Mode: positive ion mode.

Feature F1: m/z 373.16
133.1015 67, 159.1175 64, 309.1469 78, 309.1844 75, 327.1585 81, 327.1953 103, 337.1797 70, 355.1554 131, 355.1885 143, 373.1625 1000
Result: Small ions: 159.1175 C12H15+, 133.1015 C10H13+. It comes off at 433 s.

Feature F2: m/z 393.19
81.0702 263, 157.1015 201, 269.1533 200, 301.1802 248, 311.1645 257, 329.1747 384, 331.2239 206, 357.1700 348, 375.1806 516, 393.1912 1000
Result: Small ions: 81.0702 C6H9+. It comes off at 433 s.

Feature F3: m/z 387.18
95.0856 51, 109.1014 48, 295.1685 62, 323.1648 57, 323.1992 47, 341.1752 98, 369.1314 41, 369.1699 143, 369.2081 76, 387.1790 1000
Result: Small ions: 109.1014 C8H13+, 95.0856 C7H11+. It comes off at 427 s.

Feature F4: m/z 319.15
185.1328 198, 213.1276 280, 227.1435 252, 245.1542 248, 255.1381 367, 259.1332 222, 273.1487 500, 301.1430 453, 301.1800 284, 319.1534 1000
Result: Unknown. It comes off at 407 s.

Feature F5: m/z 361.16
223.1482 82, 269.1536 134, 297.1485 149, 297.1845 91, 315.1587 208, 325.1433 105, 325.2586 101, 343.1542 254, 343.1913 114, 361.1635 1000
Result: No annotation. It comes off at 406 s.

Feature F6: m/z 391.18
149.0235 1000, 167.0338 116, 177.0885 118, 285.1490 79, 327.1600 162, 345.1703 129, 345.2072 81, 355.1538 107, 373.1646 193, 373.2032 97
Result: Reads as calcium adduct ion (CaC17H34NO4Cl+). It comes off at 419 s.

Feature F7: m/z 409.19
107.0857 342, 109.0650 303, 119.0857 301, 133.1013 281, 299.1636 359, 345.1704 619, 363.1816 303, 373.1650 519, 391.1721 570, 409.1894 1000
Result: Reads as calcium adduct ion (CaC17H36NO5Cl+). It comes off at 418 s.

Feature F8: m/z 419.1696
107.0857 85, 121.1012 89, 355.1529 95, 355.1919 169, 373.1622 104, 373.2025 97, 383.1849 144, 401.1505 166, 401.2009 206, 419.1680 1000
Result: Small ions: 121.1012 C9H13+, 107.0857 C8H11+. It comes off at 409 s.

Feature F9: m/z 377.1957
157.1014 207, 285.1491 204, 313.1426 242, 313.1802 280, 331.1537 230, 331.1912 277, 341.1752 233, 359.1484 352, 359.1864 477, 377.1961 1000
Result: Not annotated. It comes off at 422 s.

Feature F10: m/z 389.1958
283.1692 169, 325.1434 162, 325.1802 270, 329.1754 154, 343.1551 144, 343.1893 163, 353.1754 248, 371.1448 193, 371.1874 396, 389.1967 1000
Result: Unknown. It comes off at 407 s.

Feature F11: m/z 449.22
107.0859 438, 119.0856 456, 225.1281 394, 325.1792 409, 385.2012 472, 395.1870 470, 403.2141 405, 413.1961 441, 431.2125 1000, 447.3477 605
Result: Small ions: 119.0856 C9H11+, 107.0859 C8H11+. It comes off at 432 s.

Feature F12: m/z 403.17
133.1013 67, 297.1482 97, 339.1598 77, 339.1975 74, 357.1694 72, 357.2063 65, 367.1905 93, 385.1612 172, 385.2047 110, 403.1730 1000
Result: Small ions: 133.1013 C10H13+. It comes off at 432 s.

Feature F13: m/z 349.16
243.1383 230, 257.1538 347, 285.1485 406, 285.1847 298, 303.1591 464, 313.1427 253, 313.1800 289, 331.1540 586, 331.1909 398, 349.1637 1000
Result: Reads as calcium adduct ion (CaC14H31NO4S+). It comes off at 421 s.

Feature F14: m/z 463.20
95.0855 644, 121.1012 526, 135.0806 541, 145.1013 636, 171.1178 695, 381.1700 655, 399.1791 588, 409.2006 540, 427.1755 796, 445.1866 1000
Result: Small ions: 135.0806 C9H11O+, 121.1012 C9H13+, 95.0855 C7H11+. It comes off at 411 s.

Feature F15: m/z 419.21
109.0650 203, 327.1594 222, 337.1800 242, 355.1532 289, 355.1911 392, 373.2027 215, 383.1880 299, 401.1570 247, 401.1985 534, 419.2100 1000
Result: Small ions: 109.0650 C7H9O+. It comes off at 417 s.

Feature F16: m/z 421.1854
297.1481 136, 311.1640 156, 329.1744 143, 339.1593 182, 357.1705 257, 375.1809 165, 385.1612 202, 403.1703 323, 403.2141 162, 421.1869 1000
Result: No annotation. It comes off at 405 s.

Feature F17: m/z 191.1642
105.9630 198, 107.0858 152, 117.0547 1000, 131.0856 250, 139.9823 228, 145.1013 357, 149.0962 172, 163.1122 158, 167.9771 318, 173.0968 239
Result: Unassigned. It comes off at 412 s.

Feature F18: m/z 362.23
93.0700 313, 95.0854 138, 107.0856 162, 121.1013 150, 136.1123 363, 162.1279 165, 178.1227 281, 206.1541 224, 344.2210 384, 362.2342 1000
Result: Small ions: 162.1279 C11H16N+, 136.1123 C9H14N+, 121.1013 C9H13+, 107.0856 C8H11+, 95.0854 C7H11+, 93.0700 C7H9+. It comes off at 413 s.

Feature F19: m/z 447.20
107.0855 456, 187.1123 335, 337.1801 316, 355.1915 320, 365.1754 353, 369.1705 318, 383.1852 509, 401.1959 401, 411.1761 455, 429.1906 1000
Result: Small ions: 107.0855 C8H11+. It comes off at 404 s.

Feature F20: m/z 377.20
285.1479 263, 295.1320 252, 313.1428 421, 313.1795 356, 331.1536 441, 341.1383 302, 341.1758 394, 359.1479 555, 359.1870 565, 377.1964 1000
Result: Reads as calcium adduct ion (CaC17H36NO3Cl+). It comes off at 403 s.

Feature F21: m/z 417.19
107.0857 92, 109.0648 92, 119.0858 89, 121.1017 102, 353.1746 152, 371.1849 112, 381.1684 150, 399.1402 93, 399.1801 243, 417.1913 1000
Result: Small ions: 121.1017 C9H13+, 119.0858 C9H11+, 109.0648 C7H9O+, 107.0857 C8H11+. It comes off at 410 s.

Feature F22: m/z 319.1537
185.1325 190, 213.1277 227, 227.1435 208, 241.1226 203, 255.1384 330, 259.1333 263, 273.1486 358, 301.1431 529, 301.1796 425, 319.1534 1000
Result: Unknown. It comes off at 417 s.

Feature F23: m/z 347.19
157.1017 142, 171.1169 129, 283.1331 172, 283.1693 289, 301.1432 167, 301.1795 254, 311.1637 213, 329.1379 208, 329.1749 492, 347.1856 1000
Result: Small ions: 171.1169 C13H15+. It comes off at 424 s.

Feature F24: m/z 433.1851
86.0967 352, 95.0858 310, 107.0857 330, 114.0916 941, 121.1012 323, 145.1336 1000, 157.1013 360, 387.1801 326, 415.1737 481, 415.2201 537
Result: Small ions: 145.1336 C7H17N2O+, 121.1012 C9H13+, 114.0916 C6H12NO+, 107.0857 C8H11+, 95.0858 C7H11+, 86.0967 C5H12N+. It comes off at 433 s.

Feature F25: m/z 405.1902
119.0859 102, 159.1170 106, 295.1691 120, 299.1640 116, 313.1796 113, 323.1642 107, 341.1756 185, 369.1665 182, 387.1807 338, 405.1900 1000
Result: Small ions: 159.1170 C12H15+, 119.0859 C9H11+. It comes off at 426 s.

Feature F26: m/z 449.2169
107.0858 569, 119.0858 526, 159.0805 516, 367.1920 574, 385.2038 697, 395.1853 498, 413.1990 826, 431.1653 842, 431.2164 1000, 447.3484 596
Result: Small ions: 119.0858 C9H11+, 107.0858 C8H11+. It comes off at 410 s.

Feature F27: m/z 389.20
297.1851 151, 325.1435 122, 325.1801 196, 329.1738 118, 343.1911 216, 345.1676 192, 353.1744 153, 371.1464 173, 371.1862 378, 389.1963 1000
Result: No annotation. It comes off at 420 s.

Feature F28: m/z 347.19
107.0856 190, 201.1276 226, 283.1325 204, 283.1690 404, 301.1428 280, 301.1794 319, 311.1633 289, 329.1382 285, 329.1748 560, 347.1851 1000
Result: Small ions: 107.0856 C8H11+. It comes off at 403 s.

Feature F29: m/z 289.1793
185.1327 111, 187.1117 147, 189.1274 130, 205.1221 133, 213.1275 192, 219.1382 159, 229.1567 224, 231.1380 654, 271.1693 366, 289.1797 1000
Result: Unknown. It comes off at 431 s.

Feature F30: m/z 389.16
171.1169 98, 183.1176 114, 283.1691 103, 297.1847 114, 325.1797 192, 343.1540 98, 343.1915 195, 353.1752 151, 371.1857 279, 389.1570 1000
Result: Small ions: 171.1169 C13H15+. It comes off at 422 s.

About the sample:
Source given for the study: environmental samples
Mass spectrometer: Q Exactive
Preparation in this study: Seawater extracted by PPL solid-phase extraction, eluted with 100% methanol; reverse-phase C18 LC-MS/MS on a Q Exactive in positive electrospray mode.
Sample metadata: extract: PPL solid-phase extraction, methanol elution; material: seawater dissolved organic matter; method: C18 reverse phase, positive ESI, Q Exactive
Study: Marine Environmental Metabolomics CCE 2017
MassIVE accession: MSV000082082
